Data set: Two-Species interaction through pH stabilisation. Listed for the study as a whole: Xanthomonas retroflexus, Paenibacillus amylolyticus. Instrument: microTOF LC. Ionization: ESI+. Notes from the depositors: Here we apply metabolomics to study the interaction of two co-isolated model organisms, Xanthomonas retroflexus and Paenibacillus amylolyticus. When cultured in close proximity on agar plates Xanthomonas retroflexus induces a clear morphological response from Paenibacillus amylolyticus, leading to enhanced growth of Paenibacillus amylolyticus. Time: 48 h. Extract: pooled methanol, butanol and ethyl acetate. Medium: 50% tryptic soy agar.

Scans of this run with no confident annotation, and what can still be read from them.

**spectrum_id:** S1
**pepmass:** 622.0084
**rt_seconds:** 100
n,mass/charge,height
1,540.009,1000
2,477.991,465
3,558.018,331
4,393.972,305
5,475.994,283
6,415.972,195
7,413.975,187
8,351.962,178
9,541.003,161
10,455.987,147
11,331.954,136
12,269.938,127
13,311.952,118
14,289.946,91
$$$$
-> Likely inorganic or metal-containing ion. This scan alone may not settle the call.

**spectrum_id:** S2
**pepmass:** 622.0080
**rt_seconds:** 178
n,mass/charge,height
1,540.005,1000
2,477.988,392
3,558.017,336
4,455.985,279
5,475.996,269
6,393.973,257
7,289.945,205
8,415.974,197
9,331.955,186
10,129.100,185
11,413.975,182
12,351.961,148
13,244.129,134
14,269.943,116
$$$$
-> Likely inorganic or metal-containing ion.

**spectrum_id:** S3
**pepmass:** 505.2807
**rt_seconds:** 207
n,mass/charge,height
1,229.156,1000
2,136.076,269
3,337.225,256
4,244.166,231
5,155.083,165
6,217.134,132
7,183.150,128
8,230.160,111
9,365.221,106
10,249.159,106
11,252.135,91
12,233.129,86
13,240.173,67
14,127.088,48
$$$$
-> C25H38N5O6+; most likely C25H37N5O6 as [M+H]+. No structure assigned. The selected precursor is its M+1 isotope peak.

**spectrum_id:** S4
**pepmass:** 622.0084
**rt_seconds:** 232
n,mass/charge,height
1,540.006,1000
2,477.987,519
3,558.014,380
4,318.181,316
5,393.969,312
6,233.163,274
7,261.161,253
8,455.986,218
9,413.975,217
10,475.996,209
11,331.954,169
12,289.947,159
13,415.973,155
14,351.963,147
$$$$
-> Likely inorganic or metal-containing ion. This scan alone may not settle the call.

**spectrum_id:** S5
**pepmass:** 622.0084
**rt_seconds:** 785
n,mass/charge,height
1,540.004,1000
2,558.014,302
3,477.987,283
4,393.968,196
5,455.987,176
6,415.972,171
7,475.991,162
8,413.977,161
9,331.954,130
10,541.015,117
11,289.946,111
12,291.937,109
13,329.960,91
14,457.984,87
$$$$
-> Likely inorganic or metal-containing ion. This scan alone may not settle the call.

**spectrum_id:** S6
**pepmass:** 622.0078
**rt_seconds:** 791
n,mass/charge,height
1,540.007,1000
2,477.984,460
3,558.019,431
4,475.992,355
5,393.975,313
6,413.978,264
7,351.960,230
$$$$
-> Likely inorganic or metal-containing ion. This scan alone may not settle the call.

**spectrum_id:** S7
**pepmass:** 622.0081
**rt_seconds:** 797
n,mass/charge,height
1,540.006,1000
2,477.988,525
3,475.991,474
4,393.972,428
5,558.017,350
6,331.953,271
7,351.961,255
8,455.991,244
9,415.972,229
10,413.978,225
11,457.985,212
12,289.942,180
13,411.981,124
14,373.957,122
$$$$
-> Likely inorganic or metal-containing ion. This scan alone may not settle the call.

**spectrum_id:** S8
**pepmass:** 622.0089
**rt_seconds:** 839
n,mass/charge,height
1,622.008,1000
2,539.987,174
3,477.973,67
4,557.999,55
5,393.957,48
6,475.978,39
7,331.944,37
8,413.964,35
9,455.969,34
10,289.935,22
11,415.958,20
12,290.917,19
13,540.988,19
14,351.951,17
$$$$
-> Likely inorganic or metal-containing ion.
